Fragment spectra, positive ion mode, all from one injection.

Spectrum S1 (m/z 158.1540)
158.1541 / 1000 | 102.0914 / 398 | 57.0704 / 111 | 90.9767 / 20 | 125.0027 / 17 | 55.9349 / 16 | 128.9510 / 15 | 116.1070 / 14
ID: Ion C9H20NO+, likely [M+H]+ of C9H19NO; structure open. A better scan would help confirm this. (p = 0.92). tR 4.6 min.
Structure candidates for C9H19NO [M+H]+, most likely first: 3-methyl-N-(2-methylpropyl)butanamide, CC(C)CNC(=O)CC(C)C 4%; N,N-dibutylformamide, CCCCN(C=O)CCCC 4%; N-(2-methylpropyl)pentanamide, CCCCC(=O)NCC(C)C 4%; none of these 88%
Annotated peaks: 158.1541 C9H20NO+ precursor; 102.0914 C5H12NO+ (loss of C4H8); 57.0704 C4H9+ (loss of C5H11NO)

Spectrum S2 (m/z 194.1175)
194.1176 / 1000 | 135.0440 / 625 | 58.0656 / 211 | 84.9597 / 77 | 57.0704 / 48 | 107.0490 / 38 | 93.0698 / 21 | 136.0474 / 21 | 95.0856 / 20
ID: Tentatively (4-carboxyphenyl)methyl-trimethylazanium, C[N+](C)(C)Cc1ccc(C(=O)O)cc1 (C11H16NO2, [M]+). (p = 0.56). tR 4.6 min.
Structure candidates for C11H16NO2 [M]+, most likely first: (4-carboxyphenyl)methyl-trimethylazanium, C[N+](C)(C)Cc1ccc(C(=O)O)cc1 56%; (3-carboxyphenyl)methyl-trimethylazanium, C[N+](C)(C)Cc1cccc(C(=O)O)c1 6%; none of these 38%
Annotated peaks: 194.1176 C11H16NO2+ precursor; 135.0440 C8H7O2+ (loss of C3H9N); 107.0490 C7H7O+ (loss of C4H9NO); 58.0656 C3H8N+ (loss of C8H8O2); 57.0704 C4H9+ (loss of C7H7NO2)

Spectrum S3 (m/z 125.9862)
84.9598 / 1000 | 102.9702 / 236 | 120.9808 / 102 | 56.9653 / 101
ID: Reads as calcium adduct ion (CaC3H4NO2+). (p = 0.65). tR 4.6 min.

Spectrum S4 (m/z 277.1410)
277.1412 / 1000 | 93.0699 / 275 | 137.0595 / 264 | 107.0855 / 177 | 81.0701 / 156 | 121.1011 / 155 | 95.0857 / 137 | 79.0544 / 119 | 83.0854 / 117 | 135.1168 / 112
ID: Ion C14H22NaO4+, likely [M+Na]+ of C14H22O4; structure open. Another ion of the same compound would help confirm this. (p = 0.85). tR 4.7 min.
Annotated peaks: 277.1412 C14H22NaO4+ precursor; 137.0595 C8H9O2+ (loss of C6H13NaO2); 135.1168 C10H15+ (loss of C4H7NaO4); 121.1011 C9H13+ (loss of C5H9NaO4); 107.0855 C8H11+ (loss of C6H11NaO4); 95.0857 C7H11+ (loss of C7H11NaO4); 93.0699 C7H9+ (loss of C7H13NaO4); 83.0854 C6H11+ (loss of C8H11NaO4); 81.0701 C6H9+ (loss of C8H13NaO4); 79.0544 C6H7+ (loss of C8H15NaO4)

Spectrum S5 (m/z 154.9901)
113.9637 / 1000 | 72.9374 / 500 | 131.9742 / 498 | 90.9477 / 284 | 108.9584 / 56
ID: Likely inorganic or metal-containing ion. (p = 0.80). tR 4.7 min.

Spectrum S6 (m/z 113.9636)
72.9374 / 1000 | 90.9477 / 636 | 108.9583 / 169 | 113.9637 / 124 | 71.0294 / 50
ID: Reads as iron adduct ion (FeC2H4NO+). (p = 0.97). tR 4.7 min.

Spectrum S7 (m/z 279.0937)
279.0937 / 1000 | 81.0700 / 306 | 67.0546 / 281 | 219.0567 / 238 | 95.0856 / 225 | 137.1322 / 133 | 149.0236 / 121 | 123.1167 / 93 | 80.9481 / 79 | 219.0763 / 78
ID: Composition C18H16OP+; not identified further. tR 4.8 min.

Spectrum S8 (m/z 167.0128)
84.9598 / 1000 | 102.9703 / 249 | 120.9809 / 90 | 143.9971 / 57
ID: Likely inorganic or metal-containing ion. (p = 0.80). tR 4.9 min.

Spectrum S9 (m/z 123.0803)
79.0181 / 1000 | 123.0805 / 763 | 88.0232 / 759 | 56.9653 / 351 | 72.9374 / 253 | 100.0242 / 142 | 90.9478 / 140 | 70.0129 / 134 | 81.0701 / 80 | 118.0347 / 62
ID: Ion C8H11O+, likely [M+H]+ of C8H10O; structure open. tR 5.0 min.

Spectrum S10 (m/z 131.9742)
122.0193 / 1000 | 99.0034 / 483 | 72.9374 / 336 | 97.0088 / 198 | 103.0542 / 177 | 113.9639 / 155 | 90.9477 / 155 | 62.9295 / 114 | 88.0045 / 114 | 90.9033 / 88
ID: Likely inorganic or metal-containing ion. (p = 0.80). tR 5.1 min.

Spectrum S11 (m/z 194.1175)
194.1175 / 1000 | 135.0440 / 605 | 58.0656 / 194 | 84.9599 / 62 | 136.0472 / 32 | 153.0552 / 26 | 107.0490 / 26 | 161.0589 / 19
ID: Tentatively (4-carboxyphenyl)methyl-trimethylazanium, C[N+](C)(C)Cc1ccc(C(=O)O)cc1 (C11H16NO2, [M]+). (p = 0.56). tR 5.2 min.
Structure candidates for C11H16NO2 [M]+, most likely first: (4-carboxyphenyl)methyl-trimethylazanium, C[N+](C)(C)Cc1ccc(C(=O)O)cc1 56%; (3-carboxyphenyl)methyl-trimethylazanium, C[N+](C)(C)Cc1cccc(C(=O)O)c1 6%; none of these 38%
Annotated peaks: 194.1175 C11H16NO2+ precursor; 135.0440 C8H7O2+ (loss of C3H9N); 107.0490 C7H7O+ (loss of C4H9NO); 58.0656 C3H8N+ (loss of C8H8O2)

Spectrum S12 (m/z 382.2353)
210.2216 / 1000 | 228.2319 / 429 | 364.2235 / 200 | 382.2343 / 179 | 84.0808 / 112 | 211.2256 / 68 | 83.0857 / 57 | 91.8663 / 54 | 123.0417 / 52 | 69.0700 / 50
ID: Ion formula probably C17H37NO6P+. (p = 0.66). tR 5.2 min.
Annotated peaks: 382.2343 C17H37NO6P+ precursor; 228.2319 C14H30NO+ (loss of C3H7O5P); 210.2216 C14H28N+ (loss of C3H9O6P); 84.0808 C5H10N+; 83.0857 C6H11+; 69.0700 C5H9+

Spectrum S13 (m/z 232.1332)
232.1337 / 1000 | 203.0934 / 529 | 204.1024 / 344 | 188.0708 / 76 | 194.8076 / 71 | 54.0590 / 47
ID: Likely 7-Diethylamino-4-methylcoumarin, CCN(CC)c1ccc2c(C)cc(=O)oc2c1 (C14H17NO2, [M+H]+). Likely class: Coumarins and derivatives. (p = 0.85). tR 5.3 min.
Structure candidates for C14H17NO2 [M+H]+, most likely first: 7-Diethylamino-4-methylcoumarin, CCN(CC)c1ccc2c(C)cc(=O)oc2c1 85%; none of these 15%
Annotated peaks: 232.1337 C14H18NO2+ precursor; 204.1024 C12H14NO2+ (loss of C2H4); 203.0934 C12H13NO2+•; 188.0708 C11H10NO2+ (loss of C3H8)

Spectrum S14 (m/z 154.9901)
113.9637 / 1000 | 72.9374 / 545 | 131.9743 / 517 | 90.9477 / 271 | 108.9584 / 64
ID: Likely inorganic or metal-containing ion. (p = 0.80). tR 5.3 min.

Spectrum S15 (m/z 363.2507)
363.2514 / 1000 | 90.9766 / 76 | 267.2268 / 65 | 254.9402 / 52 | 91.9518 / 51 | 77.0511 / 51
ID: Ion formula probably C20H36NaO4+. tR 5.3 min.

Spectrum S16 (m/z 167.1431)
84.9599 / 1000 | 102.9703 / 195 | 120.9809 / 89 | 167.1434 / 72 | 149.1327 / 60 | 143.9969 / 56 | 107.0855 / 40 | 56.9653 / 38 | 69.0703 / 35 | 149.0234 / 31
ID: Composition C11H19O+; not identified further. Some main peaks are unassigned, so the spectrum may be mixed. tR 5.4 min.

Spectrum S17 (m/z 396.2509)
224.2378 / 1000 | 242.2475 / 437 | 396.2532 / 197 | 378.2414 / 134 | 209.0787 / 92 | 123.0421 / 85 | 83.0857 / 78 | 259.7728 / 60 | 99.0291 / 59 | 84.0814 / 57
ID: Ion C18H39NO6P+, likely [M+H]+ of C18H38NO6P; structure open. (p = 0.79). tR 5.4 min.
Annotated peaks: 396.2532 C18H39NO6P+ precursor; 378.2414 C18H37NO5P+ (loss of H2O); 242.2475 C15H32NO+ (loss of C3H7O5P); 224.2378 C15H30N+ (loss of C3H9O6P); 84.0814 C5H10N+; 83.0857 C6H11+

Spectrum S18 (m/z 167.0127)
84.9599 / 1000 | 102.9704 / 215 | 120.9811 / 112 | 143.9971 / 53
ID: Likely inorganic or metal-containing ion. (p = 0.80). tR 5.4 min.

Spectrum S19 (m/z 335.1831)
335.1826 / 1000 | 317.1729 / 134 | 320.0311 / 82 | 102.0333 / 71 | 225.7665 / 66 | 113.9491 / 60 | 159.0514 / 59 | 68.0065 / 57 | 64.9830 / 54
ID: Ion formula probably C17H28NaO5+. A better scan would help confirm this. tR 5.5 min.

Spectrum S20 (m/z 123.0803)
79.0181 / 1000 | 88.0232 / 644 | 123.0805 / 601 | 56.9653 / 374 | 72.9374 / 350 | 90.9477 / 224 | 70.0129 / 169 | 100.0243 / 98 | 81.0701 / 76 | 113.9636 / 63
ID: Ion C8H11O+, likely [M+H]+ of C8H10O; structure open. Some main peaks are unassigned, so the spectrum may be mixed. tR 5.5 min.

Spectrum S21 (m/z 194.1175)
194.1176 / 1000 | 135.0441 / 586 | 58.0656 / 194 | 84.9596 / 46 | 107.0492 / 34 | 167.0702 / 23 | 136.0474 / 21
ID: Tentatively (4-carboxyphenyl)methyl-trimethylazanium, C[N+](C)(C)Cc1ccc(C(=O)O)cc1 (C11H16NO2, [M]+). (p = 0.57). tR 5.7 min.
Structure candidates for C11H16NO2 [M]+, most likely first: (4-carboxyphenyl)methyl-trimethylazanium, C[N+](C)(C)Cc1ccc(C(=O)O)cc1 57%; (3-carboxyphenyl)methyl-trimethylazanium, C[N+](C)(C)Cc1cccc(C(=O)O)c1 6%; none of these 37%
Annotated peaks: 194.1176 C11H16NO2+ precursor; 135.0441 C8H7O2+ (loss of C3H9N); 107.0492 C7H7O+ (loss of C4H9NO); 58.0656 C3H8N+ (loss of C8H8O2)

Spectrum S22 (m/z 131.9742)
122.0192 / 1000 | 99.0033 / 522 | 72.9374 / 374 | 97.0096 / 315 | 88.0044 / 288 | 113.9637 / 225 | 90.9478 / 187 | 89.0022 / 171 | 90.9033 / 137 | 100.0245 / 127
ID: Likely inorganic or metal-containing ion. (p = 0.80). tR 5.7 min.

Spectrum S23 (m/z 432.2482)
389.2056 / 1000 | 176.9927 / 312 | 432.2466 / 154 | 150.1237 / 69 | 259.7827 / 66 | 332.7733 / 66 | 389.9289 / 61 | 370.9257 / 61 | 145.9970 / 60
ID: Probably LPE O-14:1, C19H40NO6P, as [M+Na]+. (p = 0.86). tR 5.7 min.
Annotated peaks: 432.2466 C19H40NNaO6P+ precursor; 389.2056 C17H35NaO6P+ (loss of C2H5N); 176.9927 C3H7NaO5P+; 145.9970 C2H6NNaO3P+

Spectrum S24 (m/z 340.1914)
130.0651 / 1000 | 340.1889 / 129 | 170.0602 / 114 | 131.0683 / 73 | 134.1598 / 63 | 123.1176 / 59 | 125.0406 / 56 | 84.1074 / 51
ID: Low-mass fragments fit 130.0651 C9H8N+. Tentative formulas, best first: C21H26NO3+ (52% of fragment height). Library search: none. tR 5.7 min.

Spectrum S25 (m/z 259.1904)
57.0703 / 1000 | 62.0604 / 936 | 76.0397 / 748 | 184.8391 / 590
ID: Ion C14H27O4+, likely [M+H]+ of C14H26O4; structure open. tR 5.8 min.

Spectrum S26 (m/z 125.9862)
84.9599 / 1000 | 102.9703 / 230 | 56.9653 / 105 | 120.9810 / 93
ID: Reads as calcium adduct ion (CaC3H4NO2+). (p = 0.65). tR 5.8 min.

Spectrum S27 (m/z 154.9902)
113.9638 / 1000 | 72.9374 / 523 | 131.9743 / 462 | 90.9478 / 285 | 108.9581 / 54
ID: Likely inorganic or metal-containing ion. (p = 0.80). tR 5.8 min.

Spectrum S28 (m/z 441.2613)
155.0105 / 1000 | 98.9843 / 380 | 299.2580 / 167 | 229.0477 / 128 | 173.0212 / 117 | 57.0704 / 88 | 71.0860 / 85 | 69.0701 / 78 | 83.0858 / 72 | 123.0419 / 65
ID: Tentatively the lipid LPG O-14:1 (C20H41O8P, [M+H]+). (p = 0.64). tR 5.9 min.
Annotated peaks: 299.2580 C18H35O3+ (loss of C2H7O5P); 229.0477 C6H14O7P+; 173.0212 C3H10O6P+; 155.0105 C3H8O5P+; 98.9843 H4O4P+; 83.0858 C6H11+; 71.0860 C5H11+; 69.0701 C5H9+; 57.0704 C4H9+

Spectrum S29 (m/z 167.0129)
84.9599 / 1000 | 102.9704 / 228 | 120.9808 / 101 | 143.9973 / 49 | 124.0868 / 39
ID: Likely inorganic or metal-containing ion. (p = 0.80). tR 5.9 min.

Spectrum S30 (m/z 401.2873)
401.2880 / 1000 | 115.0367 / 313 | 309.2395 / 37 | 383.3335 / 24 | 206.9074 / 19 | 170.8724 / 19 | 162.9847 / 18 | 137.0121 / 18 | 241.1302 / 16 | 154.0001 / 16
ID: Ion formula probably C20H42NaO6+. This spectrum alone may not be enough to confirm it. (p = 0.64). tR 6.0 min.
Annotated peaks: 401.2880 C20H42NaO6+ precursor; 309.2395 C17H34NaO3+ (loss of C3H8O3); 115.0367 C3H8NaO3+

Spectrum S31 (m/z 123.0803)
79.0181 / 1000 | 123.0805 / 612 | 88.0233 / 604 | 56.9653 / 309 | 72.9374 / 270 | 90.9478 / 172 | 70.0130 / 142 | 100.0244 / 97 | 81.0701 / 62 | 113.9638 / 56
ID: Ion C8H11O+, likely [M+H]+ of C8H10O; structure open. tR 6.0 min.

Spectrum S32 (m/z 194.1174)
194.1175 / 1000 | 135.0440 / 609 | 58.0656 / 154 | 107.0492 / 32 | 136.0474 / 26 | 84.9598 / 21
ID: Tentatively (4-carboxyphenyl)methyl-trimethylazanium, C[N+](C)(C)Cc1ccc(C(=O)O)cc1 (C11H16NO2, [M]+). (p = 0.58). tR 6.2 min.
Structure candidates for C11H16NO2 [M]+, most likely first: (4-carboxyphenyl)methyl-trimethylazanium, C[N+](C)(C)Cc1ccc(C(=O)O)cc1 58%; (3-carboxyphenyl)methyl-trimethylazanium, C[N+](C)(C)Cc1cccc(C(=O)O)c1 6%; none of these 36%
Annotated peaks: 194.1175 C11H16NO2+ precursor; 135.0440 C8H7O2+ (loss of C3H9N); 107.0492 C7H7O+ (loss of C4H9NO); 58.0656 C3H8N+ (loss of C8H8O2)

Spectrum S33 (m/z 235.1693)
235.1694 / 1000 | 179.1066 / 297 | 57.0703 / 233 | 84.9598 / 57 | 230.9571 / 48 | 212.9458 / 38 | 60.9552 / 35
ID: Likely 3,5-Ditert-butyl-4-hydroxybenzaldehyde, CC(C)(C)c1cc(C=O)cc(C(C)(C)C)c1O (C15H22O2, [M+H]+). (p = 0.76). tR 6.2 min.
Structure candidates for C15H22O2 [M+H]+, most likely first: 3,5-Ditert-butyl-4-hydroxybenzaldehyde, CC(C)(C)c1cc(C=O)cc(C(C)(C)C)c1O 76%; 3,5-Di-tert-butylsalicylaldehyde, CC(C)(C)c1cc(C=O)c(O)c(C(C)(C)C)c1 11%; none of these 13%
Annotated peaks: 235.1694 C15H23O2+ precursor; 179.1066 C11H15O2+ (*c1cc(C=O)cc(C(C)(C)C)c1O); 57.0703 C4H9+ (*C(C)(C)C)

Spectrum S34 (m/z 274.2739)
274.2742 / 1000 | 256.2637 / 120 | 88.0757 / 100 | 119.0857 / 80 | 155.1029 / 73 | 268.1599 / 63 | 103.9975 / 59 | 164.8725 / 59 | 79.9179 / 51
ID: Composition C16H36NO2+; not identified further. tR 6.3 min.

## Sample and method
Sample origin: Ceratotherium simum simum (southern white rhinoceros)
MS platform: Q Exactive
Sample: method: C18 reverse phase, positive ESI, Q Exactive; setting: zoo; health: healthy; material: feces; extract: methanol-water (1:1); sex: female; latitude and longitude as deposited: 32.88 N, 117.23 W
Study: SD Zoo - Rhino fecal samples 2019
MassIVE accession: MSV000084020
